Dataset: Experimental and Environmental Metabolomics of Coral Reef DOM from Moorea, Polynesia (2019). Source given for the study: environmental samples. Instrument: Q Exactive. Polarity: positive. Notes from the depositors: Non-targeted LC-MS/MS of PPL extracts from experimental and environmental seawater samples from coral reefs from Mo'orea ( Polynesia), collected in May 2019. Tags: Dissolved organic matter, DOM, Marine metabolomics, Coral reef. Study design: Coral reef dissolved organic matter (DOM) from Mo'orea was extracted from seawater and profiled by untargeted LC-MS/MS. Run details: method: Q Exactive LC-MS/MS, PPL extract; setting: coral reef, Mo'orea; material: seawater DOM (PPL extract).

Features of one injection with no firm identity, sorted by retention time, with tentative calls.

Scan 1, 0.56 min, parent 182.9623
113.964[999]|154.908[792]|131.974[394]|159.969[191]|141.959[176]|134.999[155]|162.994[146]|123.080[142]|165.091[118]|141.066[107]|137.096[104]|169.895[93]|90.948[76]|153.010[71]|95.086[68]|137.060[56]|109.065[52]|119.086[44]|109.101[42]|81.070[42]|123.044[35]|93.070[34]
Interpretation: Likely inorganic or metal-containing ion. This scan alone may not settle the call. Confidence 0.78.

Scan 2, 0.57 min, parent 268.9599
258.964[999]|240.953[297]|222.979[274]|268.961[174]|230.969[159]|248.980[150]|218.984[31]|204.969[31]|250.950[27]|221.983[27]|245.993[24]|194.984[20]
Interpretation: Likely inorganic or metal-containing ion. Confidence 0.80.

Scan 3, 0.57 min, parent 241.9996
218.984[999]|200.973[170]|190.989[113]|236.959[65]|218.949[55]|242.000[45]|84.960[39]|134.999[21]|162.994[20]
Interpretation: Likely inorganic or metal-containing ion. Confidence 0.80.

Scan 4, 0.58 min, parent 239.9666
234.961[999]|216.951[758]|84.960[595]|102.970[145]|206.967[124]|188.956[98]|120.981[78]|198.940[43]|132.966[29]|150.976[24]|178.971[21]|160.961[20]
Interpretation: Likely inorganic or metal-containing ion. Confidence 0.80.

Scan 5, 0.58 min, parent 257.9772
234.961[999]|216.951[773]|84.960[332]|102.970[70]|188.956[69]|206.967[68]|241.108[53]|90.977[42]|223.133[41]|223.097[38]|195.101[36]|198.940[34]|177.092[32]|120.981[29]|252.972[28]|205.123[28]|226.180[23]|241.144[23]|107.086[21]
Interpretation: Likely inorganic or metal-containing ion. Confidence 0.80.

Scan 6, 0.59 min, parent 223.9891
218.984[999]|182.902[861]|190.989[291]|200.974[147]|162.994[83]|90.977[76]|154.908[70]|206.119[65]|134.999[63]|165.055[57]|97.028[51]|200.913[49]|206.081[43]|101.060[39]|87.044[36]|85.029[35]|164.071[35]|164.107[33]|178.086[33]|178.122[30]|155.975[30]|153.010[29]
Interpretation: Likely inorganic or metal-containing ion. Confidence 0.80.

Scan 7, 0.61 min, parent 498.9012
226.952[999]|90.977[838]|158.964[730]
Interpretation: Likely salt cluster ion: C7H3O10F6Na6+. Confidence 0.96.

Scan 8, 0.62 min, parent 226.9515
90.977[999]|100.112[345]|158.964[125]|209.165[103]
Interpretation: Likely inorganic or metal-containing ion. Confidence 0.80.

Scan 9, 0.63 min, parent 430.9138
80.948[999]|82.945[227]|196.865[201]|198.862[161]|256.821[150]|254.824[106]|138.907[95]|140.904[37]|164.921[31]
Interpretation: Likely inorganic or metal-containing ion. Confidence 0.80.

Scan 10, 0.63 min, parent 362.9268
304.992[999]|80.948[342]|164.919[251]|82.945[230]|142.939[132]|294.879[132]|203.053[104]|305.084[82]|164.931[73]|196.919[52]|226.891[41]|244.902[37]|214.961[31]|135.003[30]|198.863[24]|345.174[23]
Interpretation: Likely inorganic or metal-containing ion. Confidence 0.80.

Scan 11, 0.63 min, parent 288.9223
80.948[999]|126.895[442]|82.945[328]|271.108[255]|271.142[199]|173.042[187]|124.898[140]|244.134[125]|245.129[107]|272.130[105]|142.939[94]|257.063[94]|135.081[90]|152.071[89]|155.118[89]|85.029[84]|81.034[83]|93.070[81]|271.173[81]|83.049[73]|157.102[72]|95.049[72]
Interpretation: Likely inorganic or metal-containing ion. This scan alone may not settle the call. Confidence 0.78.

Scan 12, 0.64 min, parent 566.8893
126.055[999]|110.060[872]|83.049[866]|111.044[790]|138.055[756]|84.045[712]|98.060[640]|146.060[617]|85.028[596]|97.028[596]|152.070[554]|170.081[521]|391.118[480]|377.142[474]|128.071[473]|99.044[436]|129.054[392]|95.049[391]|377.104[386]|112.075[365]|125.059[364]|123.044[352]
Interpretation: Likely inorganic or metal-containing ion. This scan alone may not settle the call. Confidence 0.78.

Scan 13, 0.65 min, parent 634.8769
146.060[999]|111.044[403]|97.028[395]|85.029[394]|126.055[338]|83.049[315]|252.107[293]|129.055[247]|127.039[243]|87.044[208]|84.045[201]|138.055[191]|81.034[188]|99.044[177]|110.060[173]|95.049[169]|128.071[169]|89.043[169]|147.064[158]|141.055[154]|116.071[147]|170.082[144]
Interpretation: Likely inorganic or metal-containing ion. This scan alone may not settle the call. Confidence 0.78.

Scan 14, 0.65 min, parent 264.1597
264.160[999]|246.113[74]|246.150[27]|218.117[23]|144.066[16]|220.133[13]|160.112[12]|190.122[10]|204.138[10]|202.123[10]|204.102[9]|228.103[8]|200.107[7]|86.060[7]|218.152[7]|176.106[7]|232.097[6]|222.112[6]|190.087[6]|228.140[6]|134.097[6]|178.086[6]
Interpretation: Ion formula C15H22NO3+; adduct and structure open. Confidence 0.95.
Peak formulas, by exact mass: 86.060 = C4H8NO+; 134.097 = C9H12N+; 144.066 = C6H10NO3+; 160.112 = C11H14N+; 176.106 = C11H14NO+ loss of C4H8O2; 178.086 = C10H12NO2+ loss of C5H10O; 190.087 = C11H12NO2+ loss of C4H10O; 190.122 = C12H16NO+ loss of C3H6O2; 200.107 = C13H14NO+ loss of C2H8O2; 202.123 = C13H16NO+ loss of C2H6O2; 204.102 = C12H14NO2+ loss of C3H8O; 204.138 = C13H18NO+ loss of C2H4O2; 218.117 = C13H16NO2+ loss of C2H6O; 220.133 = C13H18NO2+ loss of C2H4O; 222.112 = C12H16NO3+ loss of C3H6; 246.150 = C15H20NO2+ loss of H2O; 264.160 = precursor

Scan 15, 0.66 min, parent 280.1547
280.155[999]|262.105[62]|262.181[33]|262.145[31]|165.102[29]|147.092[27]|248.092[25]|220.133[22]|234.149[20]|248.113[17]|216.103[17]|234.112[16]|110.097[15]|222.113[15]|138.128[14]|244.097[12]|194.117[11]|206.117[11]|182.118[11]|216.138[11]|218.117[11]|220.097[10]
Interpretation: Ion formula C15H22NO4+; adduct and structure open. This scan alone may not settle the call. Confidence 0.90.
Peak formulas, by exact mass: 110.097 = C7H12N+; 138.128 = C9H16N+; 182.118 = C10H16NO2+ loss of C5H6O2; 194.117 = C11H16NO2+ loss of C4H6O2; 206.117 = C12H16NO2+ loss of C3H6O2; 216.103 = C13H14NO2+ loss of C2H8O2; 216.138 = C14H18NO+ loss of CH2O2 + H2O; 218.117 = C13H16NO2+ loss of C2H6O2; 220.097 = C12H14NO3+ loss of C3H8O; 220.133 = C13H18NO2+ loss of C2H4O2; 222.113 = C12H16NO3+ loss of C3H6O; 234.112 = C13H16NO3+ loss of C2H6O; 234.149 = C14H20NO2+ loss of CH2O2; 262.145 = C15H20NO3+ loss of H2O; 280.155 = precursor

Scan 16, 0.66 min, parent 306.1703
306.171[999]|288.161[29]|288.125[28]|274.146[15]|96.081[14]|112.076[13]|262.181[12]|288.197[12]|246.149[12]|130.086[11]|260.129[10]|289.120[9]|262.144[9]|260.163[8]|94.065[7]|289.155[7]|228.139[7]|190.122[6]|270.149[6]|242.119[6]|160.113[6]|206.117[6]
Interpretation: Ion formula C17H24NO4+; adduct and structure open. Confidence 0.99.
Peak formulas, by exact mass: 94.065 = C6H8N+; 96.081 = C6H10N+; 112.076 = C6H10NO+; 130.086 = C6H12NO2+; 160.113 = C11H14N+; 190.122 = C12H16NO+; 206.117 = C12H16NO2+; 228.139 = C15H18NO+ loss of C2H6O3; 246.149 = C15H20NO2+ loss of C2H4O2; 260.129 = C15H18NO3+ loss of C2H6O; 262.144 = C15H20NO3+ loss of C2H4O; 262.181 = C16H24NO2+ loss of CO2; 270.149 = C17H20NO2+ loss of 2 H2O; 306.171 = precursor

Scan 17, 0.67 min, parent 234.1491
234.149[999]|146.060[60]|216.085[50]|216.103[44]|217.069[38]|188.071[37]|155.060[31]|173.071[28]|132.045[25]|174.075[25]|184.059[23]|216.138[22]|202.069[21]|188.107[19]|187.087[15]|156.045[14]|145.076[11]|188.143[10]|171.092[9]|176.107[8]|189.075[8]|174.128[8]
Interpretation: Ion formula C14H20NO2+; adduct and structure open.

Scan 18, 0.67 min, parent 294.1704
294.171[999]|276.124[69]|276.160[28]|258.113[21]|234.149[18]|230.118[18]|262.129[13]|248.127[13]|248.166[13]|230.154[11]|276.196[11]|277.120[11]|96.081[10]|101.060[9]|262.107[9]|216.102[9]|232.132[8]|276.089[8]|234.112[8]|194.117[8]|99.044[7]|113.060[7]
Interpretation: Ion formula C16H24NO4+; adduct and structure open. This scan alone may not settle the call.

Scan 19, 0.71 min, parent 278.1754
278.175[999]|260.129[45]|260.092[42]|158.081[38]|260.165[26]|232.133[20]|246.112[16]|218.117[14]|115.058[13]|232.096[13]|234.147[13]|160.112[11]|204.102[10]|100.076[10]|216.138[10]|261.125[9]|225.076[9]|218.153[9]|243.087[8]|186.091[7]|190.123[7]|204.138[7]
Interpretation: Best ion formula, uncertain: C16H24NO3+.

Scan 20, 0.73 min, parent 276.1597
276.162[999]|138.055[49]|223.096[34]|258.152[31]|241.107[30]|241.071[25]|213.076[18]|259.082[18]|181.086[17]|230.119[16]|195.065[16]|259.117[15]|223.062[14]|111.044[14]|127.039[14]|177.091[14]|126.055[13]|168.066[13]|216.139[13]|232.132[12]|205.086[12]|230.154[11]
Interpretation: Mass differences fit CH2O2 to 230.154, C2H6O to 230.119, C2H4O2 to 216.139. Low-mass fragments fit 168.066 C8H10NO3+, 138.055 C7H8NO2+, 127.039 C6H7O3+, 126.055 C6H8NO2+, 111.044 C6H7O2+. No confident formula. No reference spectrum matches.

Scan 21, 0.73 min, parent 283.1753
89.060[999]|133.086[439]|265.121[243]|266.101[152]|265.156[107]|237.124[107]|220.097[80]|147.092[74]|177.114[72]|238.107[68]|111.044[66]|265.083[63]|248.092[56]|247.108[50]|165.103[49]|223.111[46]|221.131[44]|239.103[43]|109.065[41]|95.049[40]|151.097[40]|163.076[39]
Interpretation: Low-mass fragments fit 147.092 C9H11N2+, 133.086 C6H13O3+, 89.060 C4H9O2+. Ranked ion formulas (unconfirmed): C12H27O7+ 0.12. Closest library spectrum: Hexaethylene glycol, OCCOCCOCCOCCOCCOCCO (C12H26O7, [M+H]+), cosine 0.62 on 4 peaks; too weak to name it.

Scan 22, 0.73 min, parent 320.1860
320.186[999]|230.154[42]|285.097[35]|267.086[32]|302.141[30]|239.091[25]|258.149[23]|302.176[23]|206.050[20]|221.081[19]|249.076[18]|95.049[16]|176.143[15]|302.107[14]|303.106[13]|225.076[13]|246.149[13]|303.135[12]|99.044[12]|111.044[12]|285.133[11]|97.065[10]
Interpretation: Best ion formula, uncertain: C18H26NO4+. Confidence 0.76.
Peak formulas, by exact mass: 95.049 = C6H7O+; 97.065 = C6H9O+; 99.044 = C5H7O2+; 111.044 = C6H7O2+; 176.143 = C12H18N+; 221.081 = C12H13O4+ loss of C6H13N; 230.154 = C15H20NO+ loss of C3H6O3; 246.149 = C15H20NO2+ loss of C3H6O2; 258.149 = C16H20NO2+ loss of C2H6O2; 302.176 = C18H24NO3+ loss of H2O; 320.186 = precursor
